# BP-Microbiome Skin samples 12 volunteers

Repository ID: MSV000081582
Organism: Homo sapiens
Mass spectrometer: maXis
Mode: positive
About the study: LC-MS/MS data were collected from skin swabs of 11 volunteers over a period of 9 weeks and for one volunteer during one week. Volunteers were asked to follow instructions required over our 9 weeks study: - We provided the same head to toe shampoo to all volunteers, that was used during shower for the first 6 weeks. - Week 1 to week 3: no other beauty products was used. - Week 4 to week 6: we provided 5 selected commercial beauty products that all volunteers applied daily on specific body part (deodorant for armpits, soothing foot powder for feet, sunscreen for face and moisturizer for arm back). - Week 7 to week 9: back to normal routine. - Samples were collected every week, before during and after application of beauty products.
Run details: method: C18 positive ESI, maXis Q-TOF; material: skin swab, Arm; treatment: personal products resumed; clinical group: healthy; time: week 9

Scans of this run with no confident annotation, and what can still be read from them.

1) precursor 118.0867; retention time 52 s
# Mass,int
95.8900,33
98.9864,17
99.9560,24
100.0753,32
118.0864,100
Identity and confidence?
Ion formula probably C5H12NO2+.

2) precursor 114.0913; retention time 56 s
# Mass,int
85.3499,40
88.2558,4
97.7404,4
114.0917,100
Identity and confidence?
Ion formula C6H12NO+; adduct and structure open. This scan alone may not settle the call.

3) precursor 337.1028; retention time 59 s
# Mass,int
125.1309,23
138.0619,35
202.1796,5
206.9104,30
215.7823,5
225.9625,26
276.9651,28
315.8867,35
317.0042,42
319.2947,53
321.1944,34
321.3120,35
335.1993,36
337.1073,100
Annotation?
Ion formula probably C18H18NaO5+. This ion alone may not settle the call. Some main peaks are unassigned, so the spectrum may be mixed.

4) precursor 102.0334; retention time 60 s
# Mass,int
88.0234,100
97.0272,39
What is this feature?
Ion formula probably C7H4N+. Possibly formed in the source. Some main peaks are unassigned, so the spectrum may be mixed.

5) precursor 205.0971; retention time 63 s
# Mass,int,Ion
79.8989,6,
118.0674,4,
119.0686,4,
132.0786,5,
142.0637,4,C10H8N+ (loss of CH5NO2)
143.0701,3,
144.0794,7,C10H10N+ (loss of CH3NO2)
146.0605,21,C9H8NO+ (loss of C2H5NO)
146.0938,5,
159.0876,15,
160.0726,4,
162.9557,3,
163.9341,5,
170.0583,4,
171.1046,4,
181.9539,4,
187.0841,4,
187.9852,3,
188.0704,100,C11H10NO2+ (loss of NH3)
189.0732,14,
189.1071,5,
190.0788,5,
190.9789,3,
205.0957,29,C11H13N2O2+ (precursor)
What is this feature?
Likely Tryptophan, NC(Cc1c[nH]c2ccccc12)C(=O)O (C11H12N2O2, [M+H]+). This scan alone may not settle the call.
Chance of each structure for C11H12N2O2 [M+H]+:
Tryptophan, NC(Cc1c[nH]c2ccccc12)C(=O)O: 87%
none of these: 13%

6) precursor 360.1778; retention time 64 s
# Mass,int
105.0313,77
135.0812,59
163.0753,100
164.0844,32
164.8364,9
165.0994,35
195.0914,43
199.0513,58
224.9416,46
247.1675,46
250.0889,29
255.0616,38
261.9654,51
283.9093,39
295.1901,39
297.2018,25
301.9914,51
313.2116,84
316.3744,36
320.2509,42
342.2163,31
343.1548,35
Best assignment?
Ion formula probably C20H26NO5+. This scan alone may not settle the call. Some main peaks are unassigned, so the spectrum may be mixed.

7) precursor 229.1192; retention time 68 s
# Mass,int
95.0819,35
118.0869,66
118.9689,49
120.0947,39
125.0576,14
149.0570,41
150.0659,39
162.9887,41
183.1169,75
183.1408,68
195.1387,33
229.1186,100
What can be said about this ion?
Ion formula C10H17N2O4+; adduct and structure open. This scan alone may not settle the call.

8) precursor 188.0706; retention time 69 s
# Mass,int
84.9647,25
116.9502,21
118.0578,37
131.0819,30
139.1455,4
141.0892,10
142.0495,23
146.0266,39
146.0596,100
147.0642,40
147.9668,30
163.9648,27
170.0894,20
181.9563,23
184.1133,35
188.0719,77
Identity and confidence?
Ion formula probably C11H10NO2+. Some main peaks are unassigned, so the spectrum may be mixed.

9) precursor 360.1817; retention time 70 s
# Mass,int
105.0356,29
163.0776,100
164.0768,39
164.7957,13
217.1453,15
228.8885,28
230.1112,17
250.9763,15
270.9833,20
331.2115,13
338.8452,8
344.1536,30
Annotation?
Ion formula probably C20H26NO5+. Some main peaks are unassigned, so the spectrum may be mixed.

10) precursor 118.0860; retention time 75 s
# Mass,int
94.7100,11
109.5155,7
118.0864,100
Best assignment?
Ion formula C5H12NO2+; adduct and structure open. This scan alone may not settle the call.

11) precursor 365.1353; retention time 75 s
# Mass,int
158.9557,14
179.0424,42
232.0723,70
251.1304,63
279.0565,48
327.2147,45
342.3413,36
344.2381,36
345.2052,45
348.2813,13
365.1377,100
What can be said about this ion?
Ion formula probably C20H22NaO5+. This ion alone may not settle the call.

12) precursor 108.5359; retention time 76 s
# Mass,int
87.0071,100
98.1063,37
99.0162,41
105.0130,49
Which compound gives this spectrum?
Likely inorganic or metal-containing ion. This scan alone may not settle the call.

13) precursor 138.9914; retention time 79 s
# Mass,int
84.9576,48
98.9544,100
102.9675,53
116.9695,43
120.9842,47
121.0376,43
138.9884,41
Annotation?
Likely inorganic or metal-containing ion.

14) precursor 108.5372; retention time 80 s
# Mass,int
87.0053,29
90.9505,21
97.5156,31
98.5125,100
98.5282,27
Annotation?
Likely inorganic or metal-containing ion. This scan alone may not settle the call.

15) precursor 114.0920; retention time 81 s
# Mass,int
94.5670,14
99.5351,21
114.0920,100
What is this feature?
Ion formula C6H12NO+; adduct and structure open. This scan alone may not settle the call.

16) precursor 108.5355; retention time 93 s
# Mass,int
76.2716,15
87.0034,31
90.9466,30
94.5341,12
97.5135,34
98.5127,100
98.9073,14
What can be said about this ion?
Likely inorganic or metal-containing ion. This scan alone may not settle the call.

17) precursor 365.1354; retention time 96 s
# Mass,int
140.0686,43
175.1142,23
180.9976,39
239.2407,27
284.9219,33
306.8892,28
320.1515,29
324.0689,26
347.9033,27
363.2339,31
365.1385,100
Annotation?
Ion formula probably C20H22NaO5+. This ion alone may not settle the call. Some main peaks are unassigned, so the spectrum may be mixed.

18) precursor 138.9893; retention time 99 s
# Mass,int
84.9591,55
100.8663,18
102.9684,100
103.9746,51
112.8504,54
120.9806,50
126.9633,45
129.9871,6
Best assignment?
Likely inorganic or metal-containing ion. This scan alone may not settle the call.

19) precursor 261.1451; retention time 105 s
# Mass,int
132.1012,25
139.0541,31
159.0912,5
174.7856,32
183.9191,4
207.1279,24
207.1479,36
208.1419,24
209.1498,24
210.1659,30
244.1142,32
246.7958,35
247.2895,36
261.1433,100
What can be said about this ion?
Ion formula probably C11H21N2O5+. This scan alone may not settle the call.
